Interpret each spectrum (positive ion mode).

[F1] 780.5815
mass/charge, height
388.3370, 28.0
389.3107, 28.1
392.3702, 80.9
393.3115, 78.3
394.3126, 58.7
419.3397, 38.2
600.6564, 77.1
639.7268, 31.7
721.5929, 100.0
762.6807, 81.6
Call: Ion formula probably C45H81NO7P+. The selected precursor is its M+2 isotope peak. Retention time: 3425 s.

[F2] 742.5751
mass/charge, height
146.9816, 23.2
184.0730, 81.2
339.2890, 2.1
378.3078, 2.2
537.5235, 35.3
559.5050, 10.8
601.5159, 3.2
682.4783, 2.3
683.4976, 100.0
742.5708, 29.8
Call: Ion formula probably C40H82NNaO7P+. Retention time: 3415 s.

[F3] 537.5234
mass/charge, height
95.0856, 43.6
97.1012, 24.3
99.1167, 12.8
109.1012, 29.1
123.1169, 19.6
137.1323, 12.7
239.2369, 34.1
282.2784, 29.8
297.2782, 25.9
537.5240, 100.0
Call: Small ions: 109.1012 C8H13+, 97.1012 C7H13+, 95.0856 C7H11+. Retention time: 3430 s.

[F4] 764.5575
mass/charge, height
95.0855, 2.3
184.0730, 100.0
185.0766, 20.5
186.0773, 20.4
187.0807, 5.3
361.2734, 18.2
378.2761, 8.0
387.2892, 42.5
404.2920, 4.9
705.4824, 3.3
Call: Ion formula probably C44H79NO7P+. Retention time: 3337 s.

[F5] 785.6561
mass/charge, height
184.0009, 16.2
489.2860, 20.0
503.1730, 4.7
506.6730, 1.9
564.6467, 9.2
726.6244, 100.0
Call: Ion formula probably C45H90N2O6P+. This scan alone may not settle the call. Retention time: 3417 s.

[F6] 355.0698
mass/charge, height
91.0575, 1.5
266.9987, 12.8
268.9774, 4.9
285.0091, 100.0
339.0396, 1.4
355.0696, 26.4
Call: Likely siloxane background ion. Retention time: 3438 s.

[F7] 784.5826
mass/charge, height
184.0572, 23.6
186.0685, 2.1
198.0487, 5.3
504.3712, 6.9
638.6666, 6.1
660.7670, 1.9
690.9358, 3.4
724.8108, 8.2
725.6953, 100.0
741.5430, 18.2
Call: Ion formula probably C44H83NO8P+. This scan alone may not settle the call. Some main peaks are unassigned, so the spectrum may be mixed. Retention time: 3296 s.

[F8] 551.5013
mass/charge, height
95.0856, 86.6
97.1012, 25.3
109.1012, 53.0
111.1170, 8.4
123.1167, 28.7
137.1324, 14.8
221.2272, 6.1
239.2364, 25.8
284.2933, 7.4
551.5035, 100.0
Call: The ion is C35H67O4+. Retention time: 3320 s.

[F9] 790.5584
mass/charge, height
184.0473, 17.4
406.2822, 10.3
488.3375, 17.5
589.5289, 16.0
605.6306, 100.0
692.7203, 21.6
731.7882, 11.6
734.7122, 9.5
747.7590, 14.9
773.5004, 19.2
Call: Ion formula probably C42H81NO10P+. This scan alone may not settle the call. Some main peaks are unassigned, so the spectrum may be mixed. Retention time: 3399 s.

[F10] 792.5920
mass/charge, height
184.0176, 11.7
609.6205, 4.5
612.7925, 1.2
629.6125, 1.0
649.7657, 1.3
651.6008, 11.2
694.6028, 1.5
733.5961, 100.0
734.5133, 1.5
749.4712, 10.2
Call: Ion formula probably C44H84NNaO7P+. Another ion of the same compound would help confirm this. Retention time: 3328 s.

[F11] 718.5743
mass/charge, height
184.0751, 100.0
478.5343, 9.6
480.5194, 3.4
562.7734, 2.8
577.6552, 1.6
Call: Likely the lipid PC O-32:1 (C40H80NO7P, [M+H]+). Retention time: 3437 s.

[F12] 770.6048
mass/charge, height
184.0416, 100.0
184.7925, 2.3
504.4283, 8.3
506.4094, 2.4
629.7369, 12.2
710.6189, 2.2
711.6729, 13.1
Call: Ion formula probably C44H85NO7P+. This scan alone may not settle the call. Some main peaks are unassigned, so the spectrum may be mixed. Retention time: 3392 s.

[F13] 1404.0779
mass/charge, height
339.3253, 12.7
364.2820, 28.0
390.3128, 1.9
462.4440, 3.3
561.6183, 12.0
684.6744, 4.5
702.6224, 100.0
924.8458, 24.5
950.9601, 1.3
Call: Ion formula probably C78H153N2O14P2+. Another ion of the same compound would help confirm this. Some main peaks are unassigned, so the spectrum may be mixed. Retention time: 3382 s.

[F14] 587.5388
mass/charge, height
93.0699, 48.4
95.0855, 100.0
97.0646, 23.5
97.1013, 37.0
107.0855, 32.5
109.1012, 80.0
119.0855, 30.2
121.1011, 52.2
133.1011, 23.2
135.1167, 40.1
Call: Ion formula probably C39H71O3+. Retention time: 3403 s.

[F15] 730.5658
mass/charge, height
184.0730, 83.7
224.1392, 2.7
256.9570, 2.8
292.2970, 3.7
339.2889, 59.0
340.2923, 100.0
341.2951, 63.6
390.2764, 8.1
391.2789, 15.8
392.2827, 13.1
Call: Ion formula probably C41H79NO7P+. The selected precursor is its M+2 isotope peak. Retention time: 3398 s.

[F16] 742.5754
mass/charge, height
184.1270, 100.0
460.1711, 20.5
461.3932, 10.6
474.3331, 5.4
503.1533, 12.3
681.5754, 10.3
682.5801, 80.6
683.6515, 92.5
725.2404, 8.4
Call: Ion formula probably C40H82NNaO7P+. This scan alone may not settle the call. Retention time: 3352 s.

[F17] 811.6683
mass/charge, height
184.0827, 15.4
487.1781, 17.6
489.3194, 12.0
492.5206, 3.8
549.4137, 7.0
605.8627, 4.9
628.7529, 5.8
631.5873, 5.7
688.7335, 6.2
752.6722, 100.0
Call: Ion formula probably C47H92N2O6P+. This scan alone may not settle the call. Retention time: 3446 s.

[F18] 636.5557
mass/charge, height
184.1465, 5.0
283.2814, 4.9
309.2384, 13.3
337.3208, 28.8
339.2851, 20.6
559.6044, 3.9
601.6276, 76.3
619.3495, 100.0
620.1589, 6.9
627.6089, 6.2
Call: Ion formula probably C39H74NO5+. Some main peaks are unassigned, so the spectrum may be mixed. Retention time: 3475 s.

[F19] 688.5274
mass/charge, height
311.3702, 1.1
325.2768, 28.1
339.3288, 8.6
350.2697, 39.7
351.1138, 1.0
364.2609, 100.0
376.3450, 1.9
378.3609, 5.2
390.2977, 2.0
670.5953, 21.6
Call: Ion formula probably C38H75NO7P+. Retention time: 3295 s.

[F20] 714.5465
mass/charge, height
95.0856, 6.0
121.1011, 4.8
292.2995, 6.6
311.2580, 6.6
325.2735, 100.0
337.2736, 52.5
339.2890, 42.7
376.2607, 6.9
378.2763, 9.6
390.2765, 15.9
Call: C40H77NO7P+; most likely C40H76NO7P as [M+H]+. No structure assigned. Retention time: 3315 s.

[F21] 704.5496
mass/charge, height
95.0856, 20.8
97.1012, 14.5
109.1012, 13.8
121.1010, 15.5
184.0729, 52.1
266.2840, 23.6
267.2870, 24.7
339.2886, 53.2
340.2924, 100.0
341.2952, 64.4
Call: Small ions: 121.1010 C9H13+, 97.1012 C7H13+, 95.0856 C7H11+. Retention time: 3381 s.

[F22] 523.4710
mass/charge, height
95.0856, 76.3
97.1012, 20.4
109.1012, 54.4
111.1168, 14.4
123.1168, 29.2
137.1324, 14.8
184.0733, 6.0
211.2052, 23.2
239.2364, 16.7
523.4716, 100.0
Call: Ion formula probably C33H63O4+. Retention time: 3399 s.

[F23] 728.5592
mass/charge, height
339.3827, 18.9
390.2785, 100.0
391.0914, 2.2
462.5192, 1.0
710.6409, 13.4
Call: Likely the lipid PE 36:1 (C41H80NO8P, [M+H-H2O]+). Retention time: 3402 s.

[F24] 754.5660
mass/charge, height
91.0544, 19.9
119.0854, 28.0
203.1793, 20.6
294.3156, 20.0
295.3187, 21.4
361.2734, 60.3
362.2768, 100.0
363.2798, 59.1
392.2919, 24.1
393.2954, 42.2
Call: Small ions: 119.0854 C9H11+, 91.0544 C7H7+. Retention time: 3420 s.

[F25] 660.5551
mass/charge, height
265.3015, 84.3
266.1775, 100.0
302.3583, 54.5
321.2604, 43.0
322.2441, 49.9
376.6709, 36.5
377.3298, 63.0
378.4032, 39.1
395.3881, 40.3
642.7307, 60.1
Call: The ion is C41H74NO5+. This scan alone may not settle the call. Retention time: 3461 s.

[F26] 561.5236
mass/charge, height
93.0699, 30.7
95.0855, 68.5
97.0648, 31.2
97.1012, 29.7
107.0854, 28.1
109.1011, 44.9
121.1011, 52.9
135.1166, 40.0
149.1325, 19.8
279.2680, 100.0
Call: C37H69O3+; most likely C37H68O3 as [M+H]+. No structure assigned. Retention time: 3383 s.

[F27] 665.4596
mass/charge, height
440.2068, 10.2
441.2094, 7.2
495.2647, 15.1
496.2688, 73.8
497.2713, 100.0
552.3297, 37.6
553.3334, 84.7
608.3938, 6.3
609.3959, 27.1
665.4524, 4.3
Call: Ion formula probably C42H64O4P+. The selected precursor is its M+2 isotope peak. Retention time: 3433 s.

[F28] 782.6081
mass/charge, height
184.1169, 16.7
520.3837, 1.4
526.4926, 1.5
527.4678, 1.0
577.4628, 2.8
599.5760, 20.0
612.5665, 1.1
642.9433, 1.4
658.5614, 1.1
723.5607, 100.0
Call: Ion formula probably C45H85NO7P+. This scan alone may not settle the call. Retention time: 3354 s.

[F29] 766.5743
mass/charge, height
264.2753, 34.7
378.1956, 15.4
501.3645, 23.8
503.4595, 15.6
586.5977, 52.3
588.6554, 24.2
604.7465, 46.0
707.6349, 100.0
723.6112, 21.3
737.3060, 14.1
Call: Ion formula probably C44H81NO7P+. Retention time: 3457 s.

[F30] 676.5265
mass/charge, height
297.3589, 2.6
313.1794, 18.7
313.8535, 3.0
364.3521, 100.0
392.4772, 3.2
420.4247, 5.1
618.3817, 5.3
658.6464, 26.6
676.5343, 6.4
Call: The ion is C37H75NO7P+. This scan alone may not settle the call. Some main peaks are unassigned, so the spectrum may be mixed. Retention time: 3367 s.

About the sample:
Organism: Homo sapiens
Mass spectrometer: LTQ Orbitrap Velos
Run details: extract: MPLEx chloroform/methanol, organic phase (lipids); strain: Calu-3; treatment: mock infection; method: lipidomics LC-MS/MS, positive mode, C18 column, LTQ Orbitrap Velos; time: 36 h; material: cultured lung cells, lipid extract
Title: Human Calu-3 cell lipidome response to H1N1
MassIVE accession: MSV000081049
